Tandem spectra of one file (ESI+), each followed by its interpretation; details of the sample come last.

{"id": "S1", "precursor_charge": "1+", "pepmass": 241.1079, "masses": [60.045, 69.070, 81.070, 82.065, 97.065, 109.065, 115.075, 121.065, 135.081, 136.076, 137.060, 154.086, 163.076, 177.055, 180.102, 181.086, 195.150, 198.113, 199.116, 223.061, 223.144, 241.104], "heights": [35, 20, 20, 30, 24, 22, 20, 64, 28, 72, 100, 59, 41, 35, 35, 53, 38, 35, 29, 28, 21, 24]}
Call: Losses from the precursor: C2H4O2 to 181.086, C5H8O4 to 109.065. Low-mass fragments fit 137.060 C8H9O2+, 136.076 C8H10NO+, 135.081 C9H11O+, 121.065 C8H9O+, 115.075 C6H11O2+, 109.065 C7H9O+, 97.065 C6H9O+, 82.065 C5H8N+, 81.070 C6H9+, 69.070 C5H9+, 60.045 C2H6NO+. Possible markers: 136.076 (tyrosine immonium). tR 2.4 min.

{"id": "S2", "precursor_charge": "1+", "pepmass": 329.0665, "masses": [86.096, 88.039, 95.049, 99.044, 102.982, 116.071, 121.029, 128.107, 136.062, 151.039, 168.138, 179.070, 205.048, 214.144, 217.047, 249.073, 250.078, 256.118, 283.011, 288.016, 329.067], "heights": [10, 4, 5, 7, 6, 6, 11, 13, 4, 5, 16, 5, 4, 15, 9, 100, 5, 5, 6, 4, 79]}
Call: Ion formula probably C12H18NaO7S+. (p = 0.62). tR 2.2 min.
Peak formulas, by exact mass: 329.067 = C12H18NaO7S+ precursor; 249.073 = C11H14NaO5+ loss of CH4O2S; 205.048 = C9H10NaO4+; 179.070 = C10H11O3+; 151.039 = C8H7O3+; 121.029 = C7H5O2+; 102.982 = CH4NaO2S+; 99.044 = C5H7O2+; 95.049 = C6H7O+

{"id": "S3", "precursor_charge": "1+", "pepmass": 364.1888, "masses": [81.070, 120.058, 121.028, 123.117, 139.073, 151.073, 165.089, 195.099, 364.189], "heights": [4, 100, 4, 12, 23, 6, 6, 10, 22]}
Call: Likely formula C17H30ClNO5 ([M+H]+, ion C17H31ClNO5+). (p = 0.78). tR 2.3 min.
Possible structures for C17H30ClNO5 [M+H]+ (probability): CC1(C)CC(OC(=O)CCC(=O)OCCO)CC(C)(C)N1CCCl (in silico) (0.18); none of these (0.82)
Peak formulas, by exact mass: 364.189 = C17H31ClNO5+ precursor; 123.117 = C9H15+; 121.028 = C7H5O2+; 120.058 = C5H11ClN+; 81.070 = C6H9+

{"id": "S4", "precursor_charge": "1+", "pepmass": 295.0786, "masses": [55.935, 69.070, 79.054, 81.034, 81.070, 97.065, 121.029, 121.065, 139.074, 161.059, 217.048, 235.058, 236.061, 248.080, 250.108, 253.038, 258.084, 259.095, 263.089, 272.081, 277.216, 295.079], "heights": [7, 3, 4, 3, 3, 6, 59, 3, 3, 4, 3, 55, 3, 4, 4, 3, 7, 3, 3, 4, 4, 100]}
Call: Likely formula C12H16O7 ([M+Na]+, ion C12H16NaO7+). (p = 0.84). tR 2.3 min.
Peak formulas, by exact mass: 295.079 = C12H16NaO7+ precursor; 235.058 = C10H12NaO5+ loss of C2H4O2; 161.059 = C10H9O2+; 139.074 = C6H12NaO2+; 121.065 = C8H9O+; 121.029 = C7H5O2+; 97.065 = C6H9O+; 81.070 = C6H9+; 81.034 = C5H5O+; 79.054 = C6H7+; 69.070 = C5H9+

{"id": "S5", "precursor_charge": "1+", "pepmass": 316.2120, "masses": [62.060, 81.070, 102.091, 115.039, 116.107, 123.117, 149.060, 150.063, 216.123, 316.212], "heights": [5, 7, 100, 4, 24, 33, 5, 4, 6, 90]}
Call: [M+H]+ of C16H29NO5; a weak lead is COC(=O)CCC(=O)OCCN1C(C)(C)CC(O)CC1(C)C or something close to it. Class: Fatty Acyls. (p = 0.52). tR 2.4 min.
Possible structures for C16H29NO5 [M+H]+ (probability): COC(=O)CCC(=O)OCCN1C(C)(C)CC(O)CC1(C)C (0.21); C=C(CC(=O)OC)OOCCN1C(C)(C)CC(O)CC1(C)C (0.06); COC(=O)CCC(=O)OCCN1C(C)(C)CCC(O)C1(C)C (0.05); COC(=O)CCC(=O)OC1CC(C)(C)N(CCO)C(C)(C)C1 (in silico) (0.03); none of these (0.65)
Peak formulas, by exact mass: 316.212 = C16H30NO5+ precursor; 216.123 = C10H18NO4+; 149.060 = C9H9O2+; 123.117 = C9H15+; 116.107 = C6H14NO+; 115.039 = C5H7O3+; 102.091 = C5H12NO+; 81.070 = C6H9+; 62.060 = C2H8NO+

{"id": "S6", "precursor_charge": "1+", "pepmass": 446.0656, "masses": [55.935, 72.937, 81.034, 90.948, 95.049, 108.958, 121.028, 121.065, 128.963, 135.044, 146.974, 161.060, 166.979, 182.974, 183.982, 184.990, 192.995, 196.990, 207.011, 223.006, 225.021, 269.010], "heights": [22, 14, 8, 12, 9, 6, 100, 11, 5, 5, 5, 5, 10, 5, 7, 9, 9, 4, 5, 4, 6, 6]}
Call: Tentative formulas, best first: C19H16N3O8S+ (score 0.61, explains 78%). If C19H16N3O8S+: fragments: 223.006 C10H7O4S+, 207.011 C10H7O3S+, 196.990 C8H5O4S+, 192.995 C9H5O3S+, 184.990 C7H5O4S+, 161.060 C10H9O2+, 146.974 C4H3O4S+, 135.044 C8H7O2+, 128.963 C4HO3S+, 121.065 C8H9O+, 121.028 C7H5O2+, 108.958 CHO4S+, 95.049 C6H7O+, 81.034 C5H5O+. tR 2.2 min.

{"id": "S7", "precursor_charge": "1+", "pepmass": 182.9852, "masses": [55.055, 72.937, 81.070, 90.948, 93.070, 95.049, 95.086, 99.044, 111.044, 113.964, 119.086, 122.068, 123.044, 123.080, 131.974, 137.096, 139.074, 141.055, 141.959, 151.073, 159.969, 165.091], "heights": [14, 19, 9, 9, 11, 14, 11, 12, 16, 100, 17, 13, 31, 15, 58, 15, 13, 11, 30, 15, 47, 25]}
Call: Likely iron adduct ion: FeC5H7N2O2+. (p = 0.88). tR 2.2 min.

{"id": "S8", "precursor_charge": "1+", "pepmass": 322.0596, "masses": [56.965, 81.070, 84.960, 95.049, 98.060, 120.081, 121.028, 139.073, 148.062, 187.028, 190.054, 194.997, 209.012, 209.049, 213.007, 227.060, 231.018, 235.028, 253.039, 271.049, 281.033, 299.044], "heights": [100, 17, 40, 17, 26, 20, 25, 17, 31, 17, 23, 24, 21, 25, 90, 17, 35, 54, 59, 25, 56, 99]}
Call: Likely calcium adduct ion: CaC13H16NO6+. (p = 0.72). tR 2.4 min.

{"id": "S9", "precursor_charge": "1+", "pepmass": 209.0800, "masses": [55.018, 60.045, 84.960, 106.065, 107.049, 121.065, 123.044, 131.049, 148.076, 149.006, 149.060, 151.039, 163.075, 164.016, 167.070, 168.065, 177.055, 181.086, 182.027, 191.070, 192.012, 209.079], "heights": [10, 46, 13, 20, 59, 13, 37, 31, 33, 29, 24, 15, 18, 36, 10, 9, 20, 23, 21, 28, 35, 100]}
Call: Losses from the precursor: H2O to 191.070, CO to 181.086, CH4O to 177.055, C2H4O2 to 149.060. Low-mass fragments fit 123.044 C7H7O2+, 121.065 C8H9O+, 107.049 C7H7O+, 106.065 C7H8N+, 60.045 C2H6NO+, 55.018 C3H3O+. tR 2.4 min.

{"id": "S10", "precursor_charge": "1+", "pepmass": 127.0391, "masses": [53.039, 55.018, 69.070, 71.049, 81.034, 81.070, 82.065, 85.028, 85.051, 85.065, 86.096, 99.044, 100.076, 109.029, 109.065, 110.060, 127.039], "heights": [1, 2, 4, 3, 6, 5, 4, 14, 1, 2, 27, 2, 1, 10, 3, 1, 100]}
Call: Losses from the precursor: H2O to 109.029, C2H2O to 85.028, CH2O2 to 81.034. Low-mass fragments fit 109.029 C6H5O2+, 99.044 C5H7O2+, 85.028 C4H5O2+, 81.034 C5H5O+, 71.049 C4H7O+, 55.018 C3H3O+. tR 2.3 min.

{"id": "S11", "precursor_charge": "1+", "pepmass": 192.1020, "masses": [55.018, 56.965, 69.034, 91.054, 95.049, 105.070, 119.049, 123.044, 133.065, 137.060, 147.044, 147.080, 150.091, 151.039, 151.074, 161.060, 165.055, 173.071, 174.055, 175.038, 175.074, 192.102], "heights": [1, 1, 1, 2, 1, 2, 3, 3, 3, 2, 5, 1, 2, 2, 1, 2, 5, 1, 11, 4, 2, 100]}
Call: Ion formula C11H14NO2+; adduct and structure open. A better scan would help confirm this. tR 2.2 min.

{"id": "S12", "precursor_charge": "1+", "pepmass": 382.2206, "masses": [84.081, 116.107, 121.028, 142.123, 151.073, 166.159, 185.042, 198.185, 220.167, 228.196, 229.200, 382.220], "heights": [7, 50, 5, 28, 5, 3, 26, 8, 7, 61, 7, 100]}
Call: Likely formula C18H33NO6 ([M+Na]+, ion C18H33NNaO6+). Another ion of the same compound would help confirm this. (p = 0.86). tR 2.2 min.
Peak formulas, by exact mass: 382.220 = C18H33NNaO6+ precursor; 228.196 = C13H26NO2+; 220.167 = C12H23NNaO+; 198.185 = C12H24NO+; 185.042 = C6H10NaO5+; 166.159 = C11H20N+; 151.073 = C7H12NaO2+; 142.123 = C8H16NO+; 121.028 = C7H5O2+; 116.107 = C6H14NO+; 84.081 = C5H10N+

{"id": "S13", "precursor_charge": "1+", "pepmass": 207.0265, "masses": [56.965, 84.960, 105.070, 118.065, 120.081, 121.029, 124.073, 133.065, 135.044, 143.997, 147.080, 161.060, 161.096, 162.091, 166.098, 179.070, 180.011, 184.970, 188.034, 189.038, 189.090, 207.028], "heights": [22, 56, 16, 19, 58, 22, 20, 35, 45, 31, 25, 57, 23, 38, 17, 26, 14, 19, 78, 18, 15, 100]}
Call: Unknown. tR 2.2 min.

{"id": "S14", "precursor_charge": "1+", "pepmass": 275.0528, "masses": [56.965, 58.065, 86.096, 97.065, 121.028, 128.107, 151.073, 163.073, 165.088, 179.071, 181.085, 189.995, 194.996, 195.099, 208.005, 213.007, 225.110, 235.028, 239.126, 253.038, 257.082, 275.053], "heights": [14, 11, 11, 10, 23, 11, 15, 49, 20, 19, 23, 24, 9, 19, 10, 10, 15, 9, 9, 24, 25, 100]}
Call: Low-mass fragments fit 97.065 C6H9O+, 58.065 C3H8N+. tR 2.3 min.

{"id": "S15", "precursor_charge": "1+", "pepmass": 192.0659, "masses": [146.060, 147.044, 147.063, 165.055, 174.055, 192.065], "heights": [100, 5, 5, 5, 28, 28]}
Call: [M+H]+ of C10H9NO3, probably (2-oxo-2,3-dihydro-1H-indol-3-yl)acetic acid, O=C(O)CC1C(O)=Nc2ccccc21. (p = 0.74). tR 2.4 min.
Possible structures for C10H9NO3 [M+H]+ (probability): (2-oxo-2,3-dihydro-1H-indol-3-yl)acetic acid, O=C(O)CC1C(O)=Nc2ccccc21 (0.74); 4-hydroxy-1,2-dihydroquinoline-2-carboxylic acid, O=C(O)C1C=C(O)c2ccccc2N1 (0.03); none of these (0.23)
Peak formulas, by exact mass: 192.065 = C10H10NO3+ precursor; 174.055 = C10H8NO2+ loss of H2O; 165.055 = C9H9O3+ loss of HCN; 147.044 = C9H7O2+ loss of CH3NO; 146.060 = C9H8NO+ loss of CH2O2

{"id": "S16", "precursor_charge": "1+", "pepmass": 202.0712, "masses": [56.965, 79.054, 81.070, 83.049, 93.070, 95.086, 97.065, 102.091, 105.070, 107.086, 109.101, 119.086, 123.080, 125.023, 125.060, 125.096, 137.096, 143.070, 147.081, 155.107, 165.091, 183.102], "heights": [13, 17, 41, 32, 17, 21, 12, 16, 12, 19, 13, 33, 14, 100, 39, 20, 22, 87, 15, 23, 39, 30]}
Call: Ion formula probably C8H12NO5+. (p = 0.59). tR 2.3 min.
Peak formulas, by exact mass: 143.070 = C7H11O3+ loss of CHNO2; 125.060 = C7H9O2+ loss of CH3NO3; 125.023 = C6H5O3+ loss of C2H7NO2; 97.065 = C6H9O+; 95.086 = C7H11+; 93.070 = C7H9+; 83.049 = C5H7O+; 81.070 = C6H9+; 79.054 = C6H7+

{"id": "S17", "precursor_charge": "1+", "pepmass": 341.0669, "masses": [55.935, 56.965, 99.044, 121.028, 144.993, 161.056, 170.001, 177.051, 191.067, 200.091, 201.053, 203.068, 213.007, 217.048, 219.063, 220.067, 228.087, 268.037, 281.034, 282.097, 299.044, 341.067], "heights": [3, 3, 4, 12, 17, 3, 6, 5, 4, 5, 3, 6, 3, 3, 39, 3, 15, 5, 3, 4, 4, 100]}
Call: Likely formula C13H18O7S ([M+Na]+, ion C13H18NaO7S+). (p = 0.86). tR 2.2 min.
Peak formulas, by exact mass: 341.067 = C13H18NaO7S+ precursor; 219.063 = C10H12NaO4+; 217.048 = C10H10NaO4+; 213.007 = C5H9O7S+; 203.068 = C10H12NaO3+; 201.053 = C10H10NaO3+; 144.993 = C3H6NaO3S+; 121.028 = C7H5O2+; 99.044 = C5H7O2+

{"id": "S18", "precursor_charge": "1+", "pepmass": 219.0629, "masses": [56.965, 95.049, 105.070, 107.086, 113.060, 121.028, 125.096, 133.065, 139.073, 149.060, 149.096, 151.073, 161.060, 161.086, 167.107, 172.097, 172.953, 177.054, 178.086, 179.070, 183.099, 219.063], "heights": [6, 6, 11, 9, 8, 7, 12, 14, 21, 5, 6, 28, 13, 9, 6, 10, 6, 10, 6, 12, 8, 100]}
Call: Likely formula C10H12O4 ([M+Na]+, ion C10H12NaO4+). (p = 0.87). tR 2.2 min.
Peak formulas, by exact mass: 219.063 = C10H12NaO4+ precursor; 179.070 = C10H11O3+ loss of HNaO; 177.054 = C10H9O3+ loss of H3NaO; 161.060 = C10H9O2+ loss of H3NaO2; 149.060 = C9H9O2+ loss of CH3NaO2; 133.065 = C9H9O+ loss of CH3NaO3; 121.028 = C7H5O2+ loss of C3H7NaO2; 113.060 = C6H9O2+; 107.086 = C8H11+; 105.070 = C8H9+; 95.049 = C6H7O+

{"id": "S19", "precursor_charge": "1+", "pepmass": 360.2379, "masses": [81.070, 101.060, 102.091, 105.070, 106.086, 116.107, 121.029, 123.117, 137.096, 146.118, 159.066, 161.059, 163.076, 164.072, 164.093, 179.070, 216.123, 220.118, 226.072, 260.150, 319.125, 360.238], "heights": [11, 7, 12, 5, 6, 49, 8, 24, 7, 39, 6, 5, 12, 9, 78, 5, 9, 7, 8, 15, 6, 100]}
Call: Likely formula C18H33NO6 ([M+H]+, ion C18H34NO6+). A better scan would help confirm this. (p = 0.86). tR 2.3 min.
Peak formulas, by exact mass: 360.238 = C18H34NO6+ precursor; 260.150 = C12H22NO5+; 220.118 = C9H18NO5+; 216.123 = C10H18NO4+; 179.070 = C10H11O3+; 163.076 = C10H11O2+; 161.059 = C10H9O2+; 159.066 = C7H11O4+; 146.118 = C7H16NO2+; 137.096 = C9H13O+; 123.117 = C9H15+; 121.029 = C7H5O2+; 116.107 = C6H14NO+; 106.086 = C4H12NO2+; 105.070 = C8H9+; 102.091 = C5H12NO+; 101.060 = C5H9O2+; 81.070 = C6H9+

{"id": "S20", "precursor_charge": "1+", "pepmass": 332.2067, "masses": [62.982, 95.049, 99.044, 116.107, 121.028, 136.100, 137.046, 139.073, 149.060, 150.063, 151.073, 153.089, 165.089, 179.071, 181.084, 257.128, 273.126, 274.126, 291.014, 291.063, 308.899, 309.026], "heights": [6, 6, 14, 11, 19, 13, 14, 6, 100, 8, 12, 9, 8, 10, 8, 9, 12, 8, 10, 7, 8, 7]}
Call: Ion formula probably C16H30NO6+. A better scan would help confirm this. (p = 0.81). tR 2.4 min.
Peak formulas, by exact mass: 179.071 = C10H11O3+; 149.060 = C9H9O2+; 121.028 = C7H5O2+; 116.107 = C6H14NO+; 99.044 = C5H7O2+; 95.049 = C6H7O+

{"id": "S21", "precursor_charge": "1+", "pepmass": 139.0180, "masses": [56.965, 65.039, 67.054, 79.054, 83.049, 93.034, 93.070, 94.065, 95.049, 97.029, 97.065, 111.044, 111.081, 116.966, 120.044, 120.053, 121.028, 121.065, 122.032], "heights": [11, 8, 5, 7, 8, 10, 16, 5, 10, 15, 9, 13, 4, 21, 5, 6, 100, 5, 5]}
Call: Low-mass fragments fit 65.039 C5H5+. tR 2.4 min.

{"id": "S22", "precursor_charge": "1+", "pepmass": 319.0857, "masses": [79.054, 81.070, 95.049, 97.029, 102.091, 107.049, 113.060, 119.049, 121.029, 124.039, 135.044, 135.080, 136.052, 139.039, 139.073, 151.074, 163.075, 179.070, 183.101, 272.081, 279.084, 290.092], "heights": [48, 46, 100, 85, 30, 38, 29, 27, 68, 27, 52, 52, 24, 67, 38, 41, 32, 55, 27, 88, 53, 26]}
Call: Ion formula probably C13H19O7S+. (p = 0.63). tR 2.3 min.
Peak formulas, by exact mass: 183.101 = C10H15O3+; 179.070 = C10H11O3+; 163.075 = C10H11O2+; 139.039 = C7H7O3+; 136.052 = C8H8O2+•; 135.080 = C9H11O+; 135.044 = C8H7O2+; 121.029 = C7H5O2+; 119.049 = C8H7O+; 113.060 = C6H9O2+; 107.049 = C7H7O+; 97.029 = C5H5O2+; 95.049 = C6H7O+; 81.070 = C6H9+; 79.054 = C6H7+

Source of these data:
Source: Alternaria
MS platform: Q Exactive
Method: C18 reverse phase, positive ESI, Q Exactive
Material: fungal culture extract
Time: 3 weeks
Extract: ethyl acetate
Study: Chemical and Genetic Fungal Diversity
